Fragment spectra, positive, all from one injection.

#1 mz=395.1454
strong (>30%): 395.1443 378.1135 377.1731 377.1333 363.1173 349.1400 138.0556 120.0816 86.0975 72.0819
Fragments with one fitting formula: 138.0556 C7H8NO2+, 120.0816 C8H10N+, 86.0975 C5H12N+. Often a marker: 120.0816 (phenylalanine immonium), 86.0975 (leucine or isoleucine immonium); isomers are possible. Formula: undetermined. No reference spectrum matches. RT 233 s.

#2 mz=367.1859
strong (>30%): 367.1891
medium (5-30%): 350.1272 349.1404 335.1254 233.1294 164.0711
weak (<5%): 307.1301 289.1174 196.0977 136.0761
Tentative composition C18H27N2O6+. Another ion of the same compound would help confirm this. RT 233 s.
Peaks: 136.0761 C8H10NO+; 164.0711 C9H10NO2+; 196.0977 C10H14NO3+; 233.1294 C13H17N2O2+; 307.1301 C15H19N2O5+ (loss of C3H8O); 367.1891 C18H27N2O6+ precursor

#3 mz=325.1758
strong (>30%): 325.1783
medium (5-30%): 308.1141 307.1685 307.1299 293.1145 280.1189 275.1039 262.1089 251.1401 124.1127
Tentative composition C16H25N2O5+. A better scan would help confirm this. RT 234 s.
Peaks: 124.1127 C8H14N+; 251.1401 C13H19N2O3+ (loss of C3H6O2); 262.1089 C14H16NO4+ (loss of C2H9NO); 280.1189 C14H18NO5+ (loss of C2H7N); 325.1783 C16H25N2O5+ precursor

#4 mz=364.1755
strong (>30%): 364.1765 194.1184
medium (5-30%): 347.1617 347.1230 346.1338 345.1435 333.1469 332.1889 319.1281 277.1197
Tentative composition C19H26NO6+. RT 235 s.

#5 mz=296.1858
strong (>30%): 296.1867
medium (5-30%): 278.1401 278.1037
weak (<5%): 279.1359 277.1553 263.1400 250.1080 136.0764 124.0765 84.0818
Ion C16H26NO4+, likely [M+H]+ of C16H25NO4; structure open. RT 235 s.

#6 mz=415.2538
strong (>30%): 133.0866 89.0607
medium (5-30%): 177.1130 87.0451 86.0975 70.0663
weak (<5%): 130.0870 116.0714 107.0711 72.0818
[M+H]+ of C18H38O10, probably Nonaethylene glycol, OCCOCCOCCOCCOCCOCCOCCOCCOCCO. Likely class: Organooxygen compounds. RT 236 s.
Peaks: 87.0451 C4H7O2+; 89.0607 C4H9O2+ (piece *CCOCCO); 177.1130 C8H17O4+ (piece *CCOCCOCCOCCO)
Possible structures for C18H38O10 [M+H]+ (probability): 88% Nonaethylene glycol, OCCOCCOCCOCCOCCOCCOCCOCCOCCO; 12% none of these

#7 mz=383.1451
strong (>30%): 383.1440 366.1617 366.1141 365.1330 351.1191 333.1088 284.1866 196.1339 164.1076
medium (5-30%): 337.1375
Fragments with one fitting formula: 164.1076 C10H14NO+. Formula: undetermined. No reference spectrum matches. RT 236 s.

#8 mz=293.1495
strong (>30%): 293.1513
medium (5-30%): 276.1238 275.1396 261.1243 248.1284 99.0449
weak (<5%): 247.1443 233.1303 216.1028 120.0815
Ion C15H21N2O4+, likely [M+H]+ of C15H20N2O4; structure open. RT 236 s.
Peaks: 99.0449 C5H7O2+; 120.0815 C8H10N+; 216.1028 C13H14NO2+ (loss of C2H7NO2); 233.1303 C13H17N2O2+ (loss of C2H4O2); 261.1243 C14H17N2O3+ (loss of CH4O); 293.1513 C15H21N2O4+ precursor
Possible structures for C15H20N2O4 [M+H]+ (probability): 19% Epiderstatin, CC1CC(C)C(O)=NC1=CC(=O)CC1CC(=O)N=C(O)C1; 4% Bripiodionen, CC(C)C1OC(=C2C(=O)C(CC(N)=O)N=C2O)C=CC1C; 4% Fusarochromanone, CC1(C)CC(=O)c2c(ccc(C(=O)CC(N)CO)c2N)O1; 73% none of these

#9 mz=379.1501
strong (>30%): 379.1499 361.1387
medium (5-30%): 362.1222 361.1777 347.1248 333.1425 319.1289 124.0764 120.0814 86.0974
Fragments with one fitting formula: 124.0764 C7H10NO+, 120.0814 C8H10N+, 86.0974 C5H12N+. Often a marker: 120.0814 (phenylalanine immonium), 86.0974 (leucine or isoleucine immonium); isomers are possible. Formula: undetermined. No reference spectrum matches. RT 237 s.

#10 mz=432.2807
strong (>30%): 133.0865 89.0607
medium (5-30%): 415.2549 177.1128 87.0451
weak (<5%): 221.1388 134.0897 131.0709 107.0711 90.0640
[M+NH4]+ of C18H38O10, probably Nonaethylene glycol, OCCOCCOCCOCCOCCOCCOCCOCCOCCO. Likely class: Organooxygen compounds. RT 237 s.
Peaks: 87.0451 C4H7O2+; 89.0607 C4H9O2+ (piece *CCOCCO); 177.1128 C8H17O4+ (piece *CCOCCOCCOCCO)
Possible structures for C18H38O10 [M+NH4]+ (probability): 88% Nonaethylene glycol, OCCOCCOCCOCCOCCOCCOCCOCCOCCO; 12% none of these

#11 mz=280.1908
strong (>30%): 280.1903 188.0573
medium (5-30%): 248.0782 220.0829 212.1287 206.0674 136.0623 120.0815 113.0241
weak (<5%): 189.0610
Precursor loses C5H8 to 212.1287. Fragments with one fitting formula: 120.0815 C8H10N+, 113.0241 C5H5O3+. Formula: undetermined. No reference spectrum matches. RT 237 s.

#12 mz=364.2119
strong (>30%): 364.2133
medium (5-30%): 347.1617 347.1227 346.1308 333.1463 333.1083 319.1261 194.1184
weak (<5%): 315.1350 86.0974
Fragments with one fitting formula: 86.0974 C5H12N+. Often a marker: 86.0974 (leucine or isoleucine immonium); isomers are possible. Formula: undetermined. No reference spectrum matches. RT 238 s.

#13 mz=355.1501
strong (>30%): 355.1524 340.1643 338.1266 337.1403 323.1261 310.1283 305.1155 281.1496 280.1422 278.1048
Tentative composition C16H23N2O7+. RT 238 s.
Peaks: 278.1048 C14H16NO5+ (loss of C2H7NO2); 305.1155 C15H17N2O5+ (loss of CH6O2); 323.1261 C15H19N2O6+ (loss of CH4O); 338.1266 C16H20NO7+ (loss of NH3); 355.1524 C16H23N2O7+ precursor

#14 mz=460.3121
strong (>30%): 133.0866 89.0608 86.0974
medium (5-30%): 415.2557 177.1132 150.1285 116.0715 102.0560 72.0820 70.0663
Fragments with one fitting formula: 150.1285 C10H16N+, 116.0715 C5H10NO2+, 102.0560 C4H8NO2+, 89.0608 C4H9O2+, 86.0974 C5H12N+. Often a marker: 89.0608 (polyethylene glycol unit), 86.0974 (leucine or isoleucine immonium); isomers are possible. Formula: undetermined. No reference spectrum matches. RT 238 s.

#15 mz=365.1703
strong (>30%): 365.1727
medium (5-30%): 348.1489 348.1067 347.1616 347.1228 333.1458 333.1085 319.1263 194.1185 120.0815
Ion C18H25N2O6+, likely [M+H]+ of C18H24N2O6; structure open. RT 239 s.
Peaks: 120.0815 C8H10N+; 194.1185 C11H16NO2+; 333.1458 C17H21N2O5+ (loss of CH4O); 347.1616 C18H23N2O5+ (loss of H2O); 365.1727 C18H25N2O6+ precursor

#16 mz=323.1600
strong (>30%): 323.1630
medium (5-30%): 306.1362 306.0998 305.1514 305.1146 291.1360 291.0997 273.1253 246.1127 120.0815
Tentative composition C16H23N2O5+. RT 240 s.
Peaks: 120.0815 C8H10N+; 273.1253 C15H17N2O3+ (loss of CH6O2); 291.1360 C15H19N2O4+ (loss of CH4O); 305.1514 C16H21N2O4+ (loss of H2O); 306.1362 C16H20NO5+ (loss of NH3); 323.1630 C16H23N2O5+ precursor

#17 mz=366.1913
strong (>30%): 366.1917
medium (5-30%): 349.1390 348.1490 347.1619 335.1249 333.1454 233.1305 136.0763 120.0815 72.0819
Tentative composition C19H28NO6+. RT 240 s.

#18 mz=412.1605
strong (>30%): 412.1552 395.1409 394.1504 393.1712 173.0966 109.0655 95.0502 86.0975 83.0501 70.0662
Tentative composition C19H26NO9+. RT 241 s.
Peaks: 83.0501 C5H7O+; 95.0502 C6H7O+; 109.0655 C7H9O+; 173.0966 C12H13O+

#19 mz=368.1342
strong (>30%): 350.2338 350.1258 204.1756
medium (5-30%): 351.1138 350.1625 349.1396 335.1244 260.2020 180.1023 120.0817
Tentative composition C17H22NO8+. RT 241 s.
Peaks: 180.1023 C10H14NO2+; 350.1258 C17H20NO7+ (loss of H2O)

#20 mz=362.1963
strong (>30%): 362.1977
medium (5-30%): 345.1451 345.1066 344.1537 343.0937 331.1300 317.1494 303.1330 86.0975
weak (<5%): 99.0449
Tentative composition C20H28NO5+. RT 242 s.
Peaks: 86.0975 C5H12N+; 99.0449 C5H7O2+; 362.1977 C20H28NO5+ precursor

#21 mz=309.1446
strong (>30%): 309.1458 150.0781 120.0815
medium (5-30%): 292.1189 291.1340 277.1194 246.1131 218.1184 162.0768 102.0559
Tentative composition C15H21N2O5+. RT 243 s.
Peaks: 102.0559 C4H8NO2+; 120.0815 C8H10N+; 162.0768 C6H12NO4+; 218.1184 C13H16NO2+ (loss of C2H5NO3); 246.1131 C14H16NO3+ (loss of CH5NO2); 277.1194 C14H17N2O4+ (loss of CH4O); 292.1189 C15H18NO5+ (loss of NH3); 309.1458 C15H21N2O5+ precursor
Possible structures for C15H20N2O5 [M+H]+ (probability): 10% NC(Cc1ccccc1)C(=O)NC(CCCC(=O)O)C(=O)O (in silico); 90% none of these

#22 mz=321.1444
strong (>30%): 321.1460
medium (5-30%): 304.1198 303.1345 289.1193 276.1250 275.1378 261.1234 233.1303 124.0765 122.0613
Ion C16H21N2O5+, likely [M+H]+ of C16H20N2O5; structure open. RT 243 s.
Peaks: 122.0613 C7H8NO+; 124.0765 C7H10NO+; 233.1303 C13H17N2O2+ (loss of C3H4O3); 276.1250 C15H18NO4+ (loss of CH3NO); 289.1193 C15H17N2O4+ (loss of CH4O); 304.1198 C16H18NO5+ (loss of NH3); 321.1460 C16H21N2O5+ precursor
Possible structures for C16H20N2O5 [M+H]+ (probability): 12% COCCNC(=O)c1onc(-c2ccc(OC)cc2)c1C(C)O; 8% COCCNC(=O)c1c(-c2ccc(OC)cc2)noc1C(C)O; 80% none of these

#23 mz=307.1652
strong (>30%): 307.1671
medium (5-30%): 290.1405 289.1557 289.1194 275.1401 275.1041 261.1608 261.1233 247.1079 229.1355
Ion C16H23N2O4+, likely [M+H]+ of C16H22N2O4; structure open. RT 244 s.
Peaks: 229.1355 C14H17N2O+ (loss of C2H6O3); 261.1608 C15H21N2O2+ (loss of CH2O2); 275.1401 C15H19N2O3+ (loss of CH4O); 289.1557 C16H21N2O3+ (loss of H2O); 290.1405 C16H20NO4+ (loss of NH3); 307.1671 C16H23N2O4+ precursor

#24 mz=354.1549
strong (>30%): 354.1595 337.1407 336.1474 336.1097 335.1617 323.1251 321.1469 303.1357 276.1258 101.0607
Tentative composition C17H24NO7+. RT 246 s.

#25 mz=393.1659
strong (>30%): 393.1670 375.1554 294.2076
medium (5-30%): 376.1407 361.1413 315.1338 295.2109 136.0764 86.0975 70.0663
Tentative composition C19H25N2O7+. A better scan would help confirm this. RT 246 s.
Peaks: 70.0663 C4H8N+; 86.0975 C5H12N+; 136.0764 C8H10NO+; 315.1338 C14H21NO7+•; 361.1413 C18H21N2O6+ (loss of CH4O); 376.1407 C19H22NO7+ (loss of NH3); 393.1670 C19H25N2O7+ precursor

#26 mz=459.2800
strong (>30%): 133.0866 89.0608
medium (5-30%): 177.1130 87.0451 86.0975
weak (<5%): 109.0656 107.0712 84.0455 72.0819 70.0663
Fragments with one fitting formula: 89.0608 C4H9O2+. Often a marker: 89.0608 (polyethylene glycol unit); isomers are possible. Formula: undetermined. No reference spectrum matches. RT 248 s.

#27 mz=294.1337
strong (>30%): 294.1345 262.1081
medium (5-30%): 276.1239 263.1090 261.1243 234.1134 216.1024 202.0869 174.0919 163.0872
Ion C15H20NO5+, likely [M+H]+ of C15H19NO5; structure open. RT 249 s.

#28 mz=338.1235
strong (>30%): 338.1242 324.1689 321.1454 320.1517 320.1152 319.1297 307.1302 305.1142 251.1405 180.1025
Tentative composition C16H20NO7+. RT 249 s.

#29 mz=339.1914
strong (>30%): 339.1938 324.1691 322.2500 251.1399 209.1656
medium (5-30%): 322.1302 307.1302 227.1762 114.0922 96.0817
Fragments with one fitting formula: 114.0922 C6H12NO+, 96.0817 C6H10N+. Formula: undetermined. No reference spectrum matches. RT 250 s.

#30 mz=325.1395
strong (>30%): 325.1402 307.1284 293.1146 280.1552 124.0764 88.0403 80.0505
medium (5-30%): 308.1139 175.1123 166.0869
Tentative composition C15H21N2O6+. RT 252 s.
Peaks: 80.0505 C5H6N+; 88.0403 C3H6NO2+; 124.0764 C7H10NO+; 166.0869 C9H12NO2+; 175.1123 C12H15O+; 293.1146 C14H17N2O5+ (loss of CH4O); 308.1139 C15H18NO6+ (loss of NH3); 325.1402 C15H21N2O6+ precursor

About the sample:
Listed for the study as a whole: Synechococcus, environmental samples
MS platform: Q Exactive
Method: Pos mode, MS2
Data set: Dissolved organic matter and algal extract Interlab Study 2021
